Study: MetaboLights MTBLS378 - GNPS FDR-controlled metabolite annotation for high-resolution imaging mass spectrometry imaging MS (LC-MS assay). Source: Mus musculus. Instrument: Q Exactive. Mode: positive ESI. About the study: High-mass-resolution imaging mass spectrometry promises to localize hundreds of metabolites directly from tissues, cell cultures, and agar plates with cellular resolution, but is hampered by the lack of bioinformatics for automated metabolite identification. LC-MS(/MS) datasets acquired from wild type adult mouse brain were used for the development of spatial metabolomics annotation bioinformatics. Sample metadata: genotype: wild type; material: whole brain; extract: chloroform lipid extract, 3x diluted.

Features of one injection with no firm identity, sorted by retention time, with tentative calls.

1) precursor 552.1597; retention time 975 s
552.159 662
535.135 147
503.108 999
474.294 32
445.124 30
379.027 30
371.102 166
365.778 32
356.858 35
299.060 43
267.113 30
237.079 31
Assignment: Reads as siloxane background ion. A better scan would help confirm this. Estimated probability 0.93.

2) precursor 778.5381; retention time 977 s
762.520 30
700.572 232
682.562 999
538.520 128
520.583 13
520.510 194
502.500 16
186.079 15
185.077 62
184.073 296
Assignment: Ion formula probably C44H77NO8P+.

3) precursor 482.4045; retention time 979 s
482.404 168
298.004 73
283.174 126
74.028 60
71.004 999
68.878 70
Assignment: Ion formula probably C25H56NO7+. A better scan would help confirm this. Some main peaks are unassigned, so the spectrum may be mixed.

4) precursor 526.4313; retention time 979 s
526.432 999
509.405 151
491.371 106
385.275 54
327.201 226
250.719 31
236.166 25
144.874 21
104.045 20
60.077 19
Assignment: Ion C27H60NO8+, likely [M+NH4]+ of C27H56O8; structure open. A better scan would help confirm this. Estimated probability 0.88.
Chance of each structure for C27H56O8 [M+NH4]+: CCCCCCCCCCCC(C)OCCOCCOCCOCCOCCOCCOCCO (in silico) (0.06); CCCCCCCCCCCCCOCCOCCOCCOCCOCCOCCOCCO (0.05); none of these (0.89)
Annotated peaks: 526.432: precursor; 509.405: C27H57O8+ (loss of NH3); 327.201: C14H31O8+ (loss of C13H29N); 236.166: C14H22NO2+

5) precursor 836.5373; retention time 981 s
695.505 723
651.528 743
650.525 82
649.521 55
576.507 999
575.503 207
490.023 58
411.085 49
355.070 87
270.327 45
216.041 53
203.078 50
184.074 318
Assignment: Ion C46H79NO10P+, likely [M+H]+ of C46H78NO10P; structure open. Likely class: Glycerophospholipids. Estimated probability 0.89.
Annotated peaks: 576.507: C33H71NO4P+; 575.503: C37H67O4+; 216.041: C8H11NO4P+; 184.074: C5H15NO4P+

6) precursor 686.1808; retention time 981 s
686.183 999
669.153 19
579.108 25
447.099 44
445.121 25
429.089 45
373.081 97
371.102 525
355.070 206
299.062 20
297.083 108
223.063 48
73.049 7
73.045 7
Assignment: Reads as siloxane background ion. Estimated probability 0.95.

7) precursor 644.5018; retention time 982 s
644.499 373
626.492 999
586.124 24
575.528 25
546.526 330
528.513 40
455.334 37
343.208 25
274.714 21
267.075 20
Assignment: Probably CerP 36:2;O2, C36H70NO6P, as [M+H]+. A better scan would help confirm this. Estimated probability 0.76.
Annotated peaks: 644.499: precursor; 626.492: C36H69NO5P+ (loss of H2O); 546.526: C36H68NO2+ (loss of H3PO4)

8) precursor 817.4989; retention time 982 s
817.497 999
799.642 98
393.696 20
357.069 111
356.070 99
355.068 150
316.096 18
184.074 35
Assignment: The ion is C44H75NaO10P+. A better scan would help confirm this.

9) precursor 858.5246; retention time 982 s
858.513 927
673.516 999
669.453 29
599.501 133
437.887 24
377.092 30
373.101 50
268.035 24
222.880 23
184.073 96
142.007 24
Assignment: The ion is C46H78NNaO10P+. Another ion of the same compound would help confirm this.

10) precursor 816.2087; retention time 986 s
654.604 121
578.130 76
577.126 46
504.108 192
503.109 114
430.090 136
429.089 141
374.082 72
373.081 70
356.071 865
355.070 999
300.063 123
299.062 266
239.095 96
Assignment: Reads as siloxane background ion. Estimated probability 0.95.

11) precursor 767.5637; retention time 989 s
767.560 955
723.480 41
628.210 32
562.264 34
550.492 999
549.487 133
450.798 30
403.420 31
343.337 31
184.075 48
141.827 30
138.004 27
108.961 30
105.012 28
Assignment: Ion formula probably C40H81NO10P+.

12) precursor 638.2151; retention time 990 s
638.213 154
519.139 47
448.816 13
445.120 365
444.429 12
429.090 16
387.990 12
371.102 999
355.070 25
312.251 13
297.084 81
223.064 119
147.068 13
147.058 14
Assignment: Reads as siloxane background ion. A better scan would help confirm this. Estimated probability 0.93.

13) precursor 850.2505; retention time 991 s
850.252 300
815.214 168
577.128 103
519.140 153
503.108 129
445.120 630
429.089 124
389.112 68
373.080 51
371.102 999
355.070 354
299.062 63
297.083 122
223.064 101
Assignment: Reads as siloxane background ion. Estimated probability 0.95.

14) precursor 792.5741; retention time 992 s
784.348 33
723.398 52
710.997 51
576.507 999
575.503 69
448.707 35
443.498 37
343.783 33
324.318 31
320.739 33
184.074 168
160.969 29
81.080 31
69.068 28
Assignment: A weak lead: PS 36:0, C42H82NO10P, [M+H]+. Estimated probability 0.63.
Annotated peaks: 576.507: C33H71NO4P+; 575.503: C37H67O4+; 184.074: C5H15NO4P+

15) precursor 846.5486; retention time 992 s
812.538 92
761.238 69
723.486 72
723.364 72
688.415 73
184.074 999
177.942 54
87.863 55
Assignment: Ion C44H81NO12P+, likely [M+H]+ of C44H80NO12P; structure open. Estimated probability 0.74.
Chance of each structure for C44H80NO12P [M+H]+: CCCCCCCCCCCCCCCC(=O)OCC(COP(=O)([O-])OCC[N+](C)(C)C)OC(=O)CCCC=CCC1C2CC(OO2)C1C=CC(CCCCC)OO (0.20); CCC=CCC(O)C=CC1OC(O)CC(O)C1CC=CCCCC(=O)OC(COC(=O)CCCCCCCCCCCCCCC)COP(=O)([O-])OCC[N+](C)(C)C (0.08); CCCCCCC=CCCCCCCCC(=O)OC(COC(=O)CCCCC(=O)CC1C(O)CC(O)C1C=CC(O)CCCCC)COP(=O)([O-])OCC[N+](C)(C)C (0.05); CCCCCCC=CCCCCCCCC(=O)OCC(COP(=O)([O-])OCC[N+](C)(C)C)OC(=O)CCCCC(=O)CC1C(O)CC(O)C1C=CC(O)CCCCC (0.03); CCCCCCC=CCCCCCCCC(=O)OCC(COP(=O)([O-])OCC[N+](C)(C)C)OC(=O)CCCC=CCC1C(O)CC(O)OC1C=CC(O)CCCCC (0.03); none of these (0.61)
Annotated peaks: 723.486: C37H72O11P+ (loss of C7H9NO); 688.415: C35H63NO10P+ (loss of C9H18O2); 184.074: C5H15NO4P+

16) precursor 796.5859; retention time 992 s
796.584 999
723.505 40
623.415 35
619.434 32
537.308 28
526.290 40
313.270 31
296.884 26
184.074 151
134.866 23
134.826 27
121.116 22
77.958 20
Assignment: Ion formula probably C45H83NO8P+. Likely class: Glycerophospholipids. Estimated probability 0.81.
Annotated peaks: 796.584: precursor; 619.434: C33H64O8P+ (loss of C12H19N); 526.290: C27H45NO7P+; 184.074: C5H15NO4P+

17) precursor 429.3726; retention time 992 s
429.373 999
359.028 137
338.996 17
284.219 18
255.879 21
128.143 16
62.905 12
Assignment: The ion is C29H49O2+. A better scan would help confirm this.

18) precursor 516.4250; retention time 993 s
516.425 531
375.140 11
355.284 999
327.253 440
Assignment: Ion formula probably C29H58NO6+.
Annotated peaks: 516.425: precursor; 355.284: C21H39O4+ (loss of C8H19NO2); 327.253: C19H35O4+ (loss of C10H23NO2)

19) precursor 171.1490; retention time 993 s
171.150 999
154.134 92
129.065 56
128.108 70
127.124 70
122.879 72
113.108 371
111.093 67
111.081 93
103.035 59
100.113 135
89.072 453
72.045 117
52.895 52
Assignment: Ion C9H19N2O+, likely [M+H]+ of C9H18N2O; structure open. Estimated probability 0.87.
Annotated peaks: 171.150: precursor; 128.108: C7H14NO+ (loss of C2H5N); 127.124: C7H15N2+ (loss of C2H4O); 113.108: C6H13N2+ (loss of C3H6O); 111.093: C6H11N2+ (loss of C3H8O); 111.081: C7H11O+ (loss of C2H8N2); 100.113: C6H14N+ (loss of C3H5NO); 89.072: C3H9N2O+ (loss of C6H10); 72.045: C3H6NO+ (loss of C6H13N)

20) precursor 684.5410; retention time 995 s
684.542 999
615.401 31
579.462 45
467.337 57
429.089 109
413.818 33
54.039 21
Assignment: Ion formula probably C39H74NO8+. A better scan would help confirm this.

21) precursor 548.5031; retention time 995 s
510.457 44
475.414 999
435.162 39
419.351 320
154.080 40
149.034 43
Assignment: Tentatively Irganox 1076, CCCCCCCCCCCCCCCCCCOC(=O)CCc1cc(C(C)(C)C)c(O)c(C(C)(C)C)c1 or a related isomer (C35H62O3, [M+NH4]+). Likely class: Fatty Acyls. A better scan would help confirm this. Estimated probability 0.62.
Chance of each structure for C35H62O3 [M+NH4]+: Irganox 1076, CCCCCCCCCCCCCCCCCCOC(=O)CCc1cc(C(C)(C)C)c(O)c(C(C)(C)C)c1 (0.62); octadecyl 3-(2,3-ditert-butyl-4-hydroxyphenyl)propanoate, CCCCCCCCCCCCCCCCCCOC(=O)CCc1ccc(O)c(C(C)(C)C)c1C(C)(C)C (0.04); none of these (0.34)
Annotated peaks: 475.414: C31H55O3+ (loss of C4H11N); 419.351: C27H47O3+ (loss of C8H19N)

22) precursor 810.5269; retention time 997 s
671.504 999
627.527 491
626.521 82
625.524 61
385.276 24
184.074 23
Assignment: The ion is C44H77NO10P+. A better scan would help confirm this. Estimated probability 0.94.
Annotated peaks: 671.504: C38H72O7P+ (loss of C6H5NO3); 625.524: C41H69O4+ (loss of C3H8NO6P)

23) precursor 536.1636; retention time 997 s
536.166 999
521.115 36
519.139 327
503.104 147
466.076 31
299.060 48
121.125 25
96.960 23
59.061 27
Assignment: Reads as siloxane background ion. A better scan would help confirm this. Estimated probability 0.93.

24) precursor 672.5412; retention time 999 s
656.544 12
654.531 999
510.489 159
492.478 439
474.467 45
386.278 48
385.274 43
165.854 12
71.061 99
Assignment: Probably HexCer 32:1;O2, C38H73NO8, as [M+H]+. Estimated probability 0.76.
Annotated peaks: 654.531: C38H72NO7+ (loss of H2O); 510.489: C32H64NO3+ (loss of C6H10O5); 492.478: C32H62NO2+ (loss of C6H12O6); 474.467: C32H60NO+ (loss of C6H14O7)

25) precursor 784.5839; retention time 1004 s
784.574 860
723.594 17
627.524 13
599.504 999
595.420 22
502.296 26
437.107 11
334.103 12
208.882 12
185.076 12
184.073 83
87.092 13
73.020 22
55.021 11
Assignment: A weak lead: PC 36:3, C44H83NO8P, [M]+. Estimated probability 0.64.
Annotated peaks: 599.504: C39H67O4+ (loss of C5H16NO4P); 184.073: C5H15NO4P+

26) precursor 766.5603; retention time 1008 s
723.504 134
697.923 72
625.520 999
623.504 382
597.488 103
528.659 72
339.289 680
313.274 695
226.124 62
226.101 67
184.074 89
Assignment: Ion C40H81NO10P+, likely [M+NH4]+ of C40H77O10P; structure open. Estimated probability 0.82.
Annotated peaks: 625.520: C34H74O7P+ (loss of C6H7NO3); 623.504: C34H72O7P+ (loss of C6H9NO3); 339.289: C21H39O3+; 313.274: C19H37O3+; 226.124: C15H16NO+; 184.074: C5H15NO4P+

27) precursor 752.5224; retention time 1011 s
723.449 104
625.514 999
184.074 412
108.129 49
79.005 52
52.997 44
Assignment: Ion C42H75NO8P+, likely [M+H]+ of C42H74NO8P; structure open. Estimated probability 0.82.
Annotated peaks: 184.074: C5H15NO4P+

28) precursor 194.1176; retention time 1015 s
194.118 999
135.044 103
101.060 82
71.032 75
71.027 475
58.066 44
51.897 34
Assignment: Losses from the precursor: C3H9N to 135.044. Low-mass fragments fit 58.066 C3H8N+.

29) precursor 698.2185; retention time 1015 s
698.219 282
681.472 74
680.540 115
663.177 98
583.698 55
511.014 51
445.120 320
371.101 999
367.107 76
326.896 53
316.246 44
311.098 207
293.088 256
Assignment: Candidate ion formulas, none certain: C24H46NO18P2+, score 0.10.
